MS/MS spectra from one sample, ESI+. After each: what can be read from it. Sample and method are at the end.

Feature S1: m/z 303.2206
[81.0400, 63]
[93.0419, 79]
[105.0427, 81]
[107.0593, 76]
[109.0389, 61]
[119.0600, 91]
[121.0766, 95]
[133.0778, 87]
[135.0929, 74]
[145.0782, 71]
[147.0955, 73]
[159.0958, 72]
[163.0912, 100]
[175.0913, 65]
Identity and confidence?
No confident formula. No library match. It comes off at 0.0 min.

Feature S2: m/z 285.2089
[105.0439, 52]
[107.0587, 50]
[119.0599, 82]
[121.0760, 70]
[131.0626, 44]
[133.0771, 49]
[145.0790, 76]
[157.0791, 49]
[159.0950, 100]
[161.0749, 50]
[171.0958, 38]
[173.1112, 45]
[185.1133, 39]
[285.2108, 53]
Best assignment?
No confident formula. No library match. It comes off at 0.0 min.

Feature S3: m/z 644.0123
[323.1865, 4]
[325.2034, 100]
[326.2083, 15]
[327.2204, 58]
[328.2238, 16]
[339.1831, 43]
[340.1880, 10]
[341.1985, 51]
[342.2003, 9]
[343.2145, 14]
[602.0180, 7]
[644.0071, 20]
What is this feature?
Reads as inorganic or metal-containing ion. A better scan would help confirm this. (p = 0.74). It comes off at 0.1 min.

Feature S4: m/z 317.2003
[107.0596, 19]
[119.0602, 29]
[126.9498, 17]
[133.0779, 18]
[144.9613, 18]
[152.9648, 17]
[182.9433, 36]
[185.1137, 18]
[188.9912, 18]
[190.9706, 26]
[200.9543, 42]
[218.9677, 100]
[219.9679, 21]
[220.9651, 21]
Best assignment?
Small ions: 119.0602 C7H7N2+. No confident formula. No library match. It comes off at 0.2 min.

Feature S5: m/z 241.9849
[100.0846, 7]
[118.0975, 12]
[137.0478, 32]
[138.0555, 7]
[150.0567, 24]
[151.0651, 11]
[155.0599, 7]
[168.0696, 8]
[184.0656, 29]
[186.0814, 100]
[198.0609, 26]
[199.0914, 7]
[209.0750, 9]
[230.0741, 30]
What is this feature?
Reads as inorganic or metal-containing ion. A better scan would help confirm this. (p = 0.78). It comes off at 0.2 min.

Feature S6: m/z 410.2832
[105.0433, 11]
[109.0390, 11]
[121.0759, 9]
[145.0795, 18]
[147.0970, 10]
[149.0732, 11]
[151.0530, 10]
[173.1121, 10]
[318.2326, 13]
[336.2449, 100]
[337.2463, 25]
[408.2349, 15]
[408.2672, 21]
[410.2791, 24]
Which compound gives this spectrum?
Small ions: 109.0390 C5H5N2O+. No confident formula. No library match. It comes off at 0.4 min.

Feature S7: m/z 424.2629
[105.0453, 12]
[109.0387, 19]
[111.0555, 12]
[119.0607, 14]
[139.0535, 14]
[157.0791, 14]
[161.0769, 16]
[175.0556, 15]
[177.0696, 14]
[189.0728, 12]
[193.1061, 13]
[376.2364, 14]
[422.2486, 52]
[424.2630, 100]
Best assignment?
Small ions: 119.0607 C7H7N2+, 111.0555 C5H7N2O+. No confident formula. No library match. It comes off at 0.4 min.

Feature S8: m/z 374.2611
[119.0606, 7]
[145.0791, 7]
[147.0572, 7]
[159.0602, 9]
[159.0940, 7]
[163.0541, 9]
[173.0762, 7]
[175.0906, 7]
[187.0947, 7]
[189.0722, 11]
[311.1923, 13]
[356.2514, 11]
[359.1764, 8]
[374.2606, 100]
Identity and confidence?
Small ions: 119.0606 C7H7N2+. No confident formula. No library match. It comes off at 0.5 min.

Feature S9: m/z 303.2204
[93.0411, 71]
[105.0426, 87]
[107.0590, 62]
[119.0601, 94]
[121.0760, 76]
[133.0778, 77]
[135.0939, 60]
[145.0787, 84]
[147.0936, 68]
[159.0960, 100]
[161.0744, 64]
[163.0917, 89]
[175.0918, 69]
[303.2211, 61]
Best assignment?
No confident formula. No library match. It comes off at 0.6 min.

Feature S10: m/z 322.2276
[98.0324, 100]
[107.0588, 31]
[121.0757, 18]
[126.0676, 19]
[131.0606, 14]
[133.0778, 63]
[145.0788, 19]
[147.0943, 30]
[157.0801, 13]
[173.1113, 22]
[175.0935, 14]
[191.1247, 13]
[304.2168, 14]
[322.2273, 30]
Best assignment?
Neutral losses: H2O to 304.2168. No confident formula. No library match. It comes off at 0.7 min.

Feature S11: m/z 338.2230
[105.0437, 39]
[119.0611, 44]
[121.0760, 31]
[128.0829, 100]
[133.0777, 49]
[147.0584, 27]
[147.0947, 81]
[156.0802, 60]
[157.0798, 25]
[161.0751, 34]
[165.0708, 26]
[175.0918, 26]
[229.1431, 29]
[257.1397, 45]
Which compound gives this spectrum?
Small ions: 156.0802 C11H10N+. No confident formula. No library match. It comes off at 0.8 min.

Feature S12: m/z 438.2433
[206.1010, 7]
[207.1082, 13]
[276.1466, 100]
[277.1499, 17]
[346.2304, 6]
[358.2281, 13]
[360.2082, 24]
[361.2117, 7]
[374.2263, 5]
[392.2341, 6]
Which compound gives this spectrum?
Tentative formulas, best first: C22H36N3O4S+ (80% of fragment height). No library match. It comes off at 0.8 min.

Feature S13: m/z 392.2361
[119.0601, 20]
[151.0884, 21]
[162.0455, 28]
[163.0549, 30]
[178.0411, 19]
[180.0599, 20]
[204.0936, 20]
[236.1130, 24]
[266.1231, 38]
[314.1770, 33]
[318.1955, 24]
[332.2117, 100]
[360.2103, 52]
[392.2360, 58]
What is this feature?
Small ions: 119.0601 C7H7N2+. No confident formula. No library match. It comes off at 1.0 min.

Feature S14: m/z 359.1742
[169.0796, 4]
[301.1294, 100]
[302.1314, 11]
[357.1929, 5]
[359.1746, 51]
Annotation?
Reads as metal adduct ion. (p = 0.56). It comes off at 1.1 min.

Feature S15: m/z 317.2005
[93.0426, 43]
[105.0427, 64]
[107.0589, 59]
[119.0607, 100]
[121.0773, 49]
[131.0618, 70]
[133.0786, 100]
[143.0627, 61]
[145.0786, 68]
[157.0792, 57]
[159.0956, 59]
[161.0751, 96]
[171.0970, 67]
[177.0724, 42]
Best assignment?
Small ions: 119.0607 C7H7N2+. No confident formula. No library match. It comes off at 1.2 min.

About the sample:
Sample origin: Sarcophyton glaucum
Mass spectrometer: maXis
Method: C18 reverse phase, ESI positive, maXis
Latitude and longitude as deposited: 7.08 N, 134.26 E
Strain: S. glaucum clade D
Extract: dichloromethane-methanol (1:1)
Material: soft coral crude extract
Setting: Turtle Cove
Project: Sarcophyton coral samples from Palau
Tags: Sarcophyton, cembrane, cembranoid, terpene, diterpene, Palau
